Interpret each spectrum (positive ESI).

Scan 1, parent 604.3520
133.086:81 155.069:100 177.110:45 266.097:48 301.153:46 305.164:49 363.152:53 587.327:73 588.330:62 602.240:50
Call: Ion formula probably C26H54NO14+. A better scan would help confirm this. It comes off at 3.8 min.
Peak formulas, by exact mass: 587.327 C26H51O14+ (loss of NH3); 363.152 C12H27O12+; 305.164 C17H23NO4+•; 301.153 C14H23NO6+•; 266.097 C20H12N+; 155.069 C8H11O3+; 133.086 C6H13O3+

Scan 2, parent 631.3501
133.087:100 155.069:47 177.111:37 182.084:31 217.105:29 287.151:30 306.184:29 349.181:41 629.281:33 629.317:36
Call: Composition C28H55O15+; not identified further. This ion alone may not settle the call. Much of the strong signal is not assigned to this ion. It comes off at 3.9 min.

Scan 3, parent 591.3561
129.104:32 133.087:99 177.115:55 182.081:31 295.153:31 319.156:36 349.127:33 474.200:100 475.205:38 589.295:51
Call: Ion formula probably C26H55O14+. A better scan would help confirm this. Much of the strong signal is not assigned to this ion. It comes off at 3.9 min.

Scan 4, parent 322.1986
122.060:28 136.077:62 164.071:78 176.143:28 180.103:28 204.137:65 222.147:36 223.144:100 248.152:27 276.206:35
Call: Likely formula C18H27NO4 ([M+H]+, ion C18H28NO4+). A better scan would help confirm this. It comes off at 3.6 min.
Peak formulas, by exact mass: 222.147 C13H20NO2+; 204.137 C13H18NO+; 180.103 C10H14NO2+; 176.143 C12H18N+; 164.071 C9H10NO2+; 136.077 C8H10NO+; 122.060 C7H8NO+

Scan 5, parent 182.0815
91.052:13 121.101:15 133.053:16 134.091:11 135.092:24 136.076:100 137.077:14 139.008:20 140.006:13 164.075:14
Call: Likely formula C9H11NO3 ([M+H]+, ion C9H12NO3+). It comes off at 3.6 min.

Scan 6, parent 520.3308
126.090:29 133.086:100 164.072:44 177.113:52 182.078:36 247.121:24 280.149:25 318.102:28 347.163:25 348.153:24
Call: Ion formula probably C22H50NO12+. It comes off at 3.7 min.

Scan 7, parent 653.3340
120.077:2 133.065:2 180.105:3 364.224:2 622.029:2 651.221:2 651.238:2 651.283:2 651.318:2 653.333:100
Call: Composition C28H54NaO15+; not identified further. This ion alone may not settle the call. It comes off at 3.9 min.

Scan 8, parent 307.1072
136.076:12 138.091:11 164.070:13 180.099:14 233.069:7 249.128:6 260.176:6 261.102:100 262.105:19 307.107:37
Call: Likely formula C18H14N2O3 ([M+H]+, ion C18H15N2O3+). It comes off at 4.0 min.
Peak formulas, by exact mass: 307.107 precursor; 261.102 C17H13N2O+ (loss of CH2O2); 233.069 C15H9N2O+ (loss of C3H6O2); 164.070 C9H10NO2+; 136.076 C8H10NO+

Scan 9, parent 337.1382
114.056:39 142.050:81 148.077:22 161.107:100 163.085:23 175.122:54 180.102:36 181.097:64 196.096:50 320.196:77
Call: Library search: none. No confident formula. Neutral losses: C6H8O6 to 161.107. Fragments with one fitting formula: 142.050 C6H8NO3+, 114.056 C5H8NO2+. It comes off at 3.7 min.

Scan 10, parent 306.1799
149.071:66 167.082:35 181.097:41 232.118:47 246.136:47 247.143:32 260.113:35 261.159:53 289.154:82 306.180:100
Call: Ion formula probably C16H24N3O3+. It comes off at 3.7 min.
Peak formulas, by exact mass: 306.180 precursor; 289.154 C16H21N2O3+ (loss of NH3); 261.159 C15H21N2O2+ (loss of CH3NO); 247.143 C14H19N2O2+ (loss of C2H5NO); 246.136 C14H18N2O2+•; 181.097 C9H13N2O2+; 167.082 C8H11N2O2+; 149.071 C8H9N2O+

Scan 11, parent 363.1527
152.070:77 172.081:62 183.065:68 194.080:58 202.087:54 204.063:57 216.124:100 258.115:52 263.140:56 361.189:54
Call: Ion formula probably C18H23N2O6+. A better scan would help confirm this. It comes off at 3.9 min.
Peak formulas, by exact mass: 263.140 C14H19N2O3+; 258.115 C15H16NO3+; 216.124 C10H18NO4+; 202.087 C12H12NO2+; 194.080 C10H12NO3+; 183.065 C9H11O4+; 152.070 C8H10NO2+

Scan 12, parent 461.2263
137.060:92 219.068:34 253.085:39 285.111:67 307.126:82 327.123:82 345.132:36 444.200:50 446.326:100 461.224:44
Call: Ion formula probably C24H33N2O7+. A better scan would help confirm this. It comes off at 3.9 min.
Peak formulas, by exact mass: 461.224 precursor; 444.200 C24H30NO7+ (loss of NH3); 345.132 C19H21O6+; 327.123 C19H19O5+; 285.111 C17H17O4+; 253.085 C16H13O3+; 219.068 C15H9NO+•; 137.060 C8H9O2+

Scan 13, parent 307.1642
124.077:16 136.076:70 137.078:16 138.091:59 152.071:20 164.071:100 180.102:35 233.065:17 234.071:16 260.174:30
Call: Ion formula probably C16H23N2O4+. It comes off at 3.9 min.
Peak formulas, by exact mass: 180.102 C10H14NO2+; 164.071 C9H10NO2+; 152.071 C8H10NO2+; 138.091 C8H12NO+; 136.076 C8H10NO+

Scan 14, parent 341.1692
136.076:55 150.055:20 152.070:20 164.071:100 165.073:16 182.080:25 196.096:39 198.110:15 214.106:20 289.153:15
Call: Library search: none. No confident formula. Fragments with one fitting formula: 136.076 C8H10NO+. Often a marker: 136.076 (tyrosine immonium); isomers are possible. It comes off at 3.8 min.

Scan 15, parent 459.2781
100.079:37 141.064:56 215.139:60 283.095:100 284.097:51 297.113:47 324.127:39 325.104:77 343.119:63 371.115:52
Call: Ion formula probably C20H43O11+. A better scan would help confirm this. Much of the strong signal is not assigned to this ion. It comes off at 3.5 min.

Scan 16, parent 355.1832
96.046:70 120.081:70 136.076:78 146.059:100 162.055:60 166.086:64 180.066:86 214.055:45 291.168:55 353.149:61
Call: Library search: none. No confident formula. Neutral losses: CH2O2 + H2O to 291.168. Fragments with one fitting formula: 120.081 C8H10N+, 96.046 C5H6NO+. Often a marker: 120.081 (phenylalanine immonium); isomers are possible. It comes off at 3.9 min.

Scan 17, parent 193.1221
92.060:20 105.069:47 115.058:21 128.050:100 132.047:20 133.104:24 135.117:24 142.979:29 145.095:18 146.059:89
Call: Ion formula probably C12H17O2+. Much of the strong signal is not assigned to this ion. It comes off at 3.4 min.

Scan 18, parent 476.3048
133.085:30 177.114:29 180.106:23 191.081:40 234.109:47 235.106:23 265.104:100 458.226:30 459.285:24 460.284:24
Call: Ion formula probably C20H46NO11+. A better scan would help confirm this. Much of the strong signal is not assigned to this ion. It comes off at 3.5 min.

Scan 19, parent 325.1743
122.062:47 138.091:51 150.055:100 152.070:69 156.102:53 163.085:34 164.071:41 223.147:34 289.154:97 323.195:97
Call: Ion formula probably C16H25N2O5+. This spectrum alone may not be enough to confirm it. It comes off at 3.5 min.
Peak formulas, by exact mass: 289.154 C16H21N2O3+ (loss of 2 H2O); 164.071 C9H10NO2+; 163.085 C9H11N2O+; 156.102 C8H14NO2+; 152.070 C8H10NO2+; 150.055 C8H8NO2+; 138.091 C8H12NO+

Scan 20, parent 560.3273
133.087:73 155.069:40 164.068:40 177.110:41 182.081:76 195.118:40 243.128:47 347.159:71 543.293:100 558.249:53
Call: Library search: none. No confident formula. Fragments with one fitting formula: 133.087 C6H13O3+. Often a marker: 133.087 (polyethylene glycol unit); isomers are possible. It comes off at 3.6 min.

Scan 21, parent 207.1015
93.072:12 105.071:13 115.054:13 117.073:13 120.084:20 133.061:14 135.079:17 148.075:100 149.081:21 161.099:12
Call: Ion formula probably C12H15O3+. Much of the strong signal is not assigned to this ion. It comes off at 3.5 min.

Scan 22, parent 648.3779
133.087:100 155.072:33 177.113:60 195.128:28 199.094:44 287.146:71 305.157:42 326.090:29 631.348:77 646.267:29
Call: Composition C28H58NO15+; not identified further. A better scan would help confirm this. It comes off at 3.9 min.

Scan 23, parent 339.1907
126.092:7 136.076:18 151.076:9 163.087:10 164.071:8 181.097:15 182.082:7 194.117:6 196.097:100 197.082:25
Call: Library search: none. Tentative formulas, best first: C17H27N2O5+, score 0.48. It comes off at 3.6 min.

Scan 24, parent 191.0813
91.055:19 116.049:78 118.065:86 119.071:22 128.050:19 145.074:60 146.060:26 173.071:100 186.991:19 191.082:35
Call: Likely formula C10H10N2O2 ([M+H]+, ion C10H11N2O2+). It comes off at 3.5 min.
Peak formulas, by exact mass: 191.082 precursor; 173.071 C10H9N2O+ (loss of H2O); 146.060 C9H8NO+ (loss of CH3NO); 128.050 C9H6N+ (loss of CH5NO2); 118.065 C8H8N+ (loss of C2H3NO2); 116.049 C8H6N+ (loss of C2H5NO2); 91.055 C7H7+

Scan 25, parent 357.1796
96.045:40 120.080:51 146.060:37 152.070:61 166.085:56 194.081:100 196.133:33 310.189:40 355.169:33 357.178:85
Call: Ion formula probably C20H25N2O4+. A better scan would help confirm this. It comes off at 3.9 min.
Peak formulas, by exact mass: 357.178 precursor; 196.133 C11H18NO2+; 194.081 C10H12NO3+; 152.070 C8H10NO2+; 146.060 C9H8NO+; 120.080 C8H10N+; 96.045 C5H6NO+

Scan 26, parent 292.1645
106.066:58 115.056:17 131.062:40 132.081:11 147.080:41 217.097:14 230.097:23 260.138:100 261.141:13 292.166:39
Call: Ion formula probably C15H22N3O3+. It comes off at 3.6 min.
Peak formulas, by exact mass: 292.166 precursor; 260.138 C14H18N3O2+ (loss of CH4O); 217.097 C12H13N2O2+ (loss of C3H9NO); 147.080 C10H11O+; 132.081 C9H10N+; 131.062 C8H7N2+; 106.066 C7H8N+

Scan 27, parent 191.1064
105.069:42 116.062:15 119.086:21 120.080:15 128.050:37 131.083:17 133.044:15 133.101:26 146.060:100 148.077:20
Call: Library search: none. No confident formula. Fragments with one fitting formula: 133.101 C10H13+, 119.086 C9H11+. It comes off at 3.4 min.

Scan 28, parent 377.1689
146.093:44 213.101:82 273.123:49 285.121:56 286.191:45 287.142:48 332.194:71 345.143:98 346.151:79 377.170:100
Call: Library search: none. No confident formula. Neutral losses: CH4O to 345.143. It comes off at 3.8 min.

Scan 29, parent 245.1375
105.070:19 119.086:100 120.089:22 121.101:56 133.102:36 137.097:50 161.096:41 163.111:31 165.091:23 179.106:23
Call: Ion formula probably C12H21O5+. It comes off at 3.4 min.
Peak formulas, by exact mass: 179.106 C11H15O2+ (loss of CH6O3); 165.091 C10H13O2+ (loss of C2H8O3); 163.111 C11H15O+ (loss of CH6O4); 161.096 C11H13O+ (loss of CH8O4); 137.097 C9H13O+; 133.102 C10H13+; 121.101 C9H13+; 119.086 C9H11+; 105.070 C8H9+

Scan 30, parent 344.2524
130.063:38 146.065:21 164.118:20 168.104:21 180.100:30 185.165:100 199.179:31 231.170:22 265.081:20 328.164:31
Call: Ion formula probably C17H34N3O4+. A better scan would help confirm this. Much of the strong signal is not assigned to this ion. It comes off at 3.6 min.

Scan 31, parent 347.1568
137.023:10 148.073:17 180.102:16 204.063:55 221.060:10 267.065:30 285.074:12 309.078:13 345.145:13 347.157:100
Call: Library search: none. No confident formula. It comes off at 3.7 min.

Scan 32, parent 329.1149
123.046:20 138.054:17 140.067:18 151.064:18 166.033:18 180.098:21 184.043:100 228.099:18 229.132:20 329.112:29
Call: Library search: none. No confident formula. It comes off at 4.0 min.

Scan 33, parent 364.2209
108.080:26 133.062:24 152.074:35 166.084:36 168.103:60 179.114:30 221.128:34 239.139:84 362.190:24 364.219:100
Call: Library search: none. No confident formula. It comes off at 3.9 min.

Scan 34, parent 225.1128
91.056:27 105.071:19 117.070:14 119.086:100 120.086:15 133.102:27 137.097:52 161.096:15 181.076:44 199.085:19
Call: Ion formula probably C12H17O4+. This ion alone may not settle the call. It comes off at 3.5 min.
Peak formulas, by exact mass: 161.096 C11H13O+ (loss of CH2O2 + H2O); 137.097 C9H13O+ (loss of C3H4O3); 133.102 C10H13+ (loss of C2H4O4); 119.086 C9H11+; 117.070 C9H9+

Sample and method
Organism or sample type: Homo sapiens
MS platform: maXis
Preparation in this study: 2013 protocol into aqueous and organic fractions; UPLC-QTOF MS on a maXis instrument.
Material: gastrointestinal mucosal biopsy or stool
Method: aqueous extract, maXis
Dataset: Human dataset
Tags: Human, Gastrointestinal tract
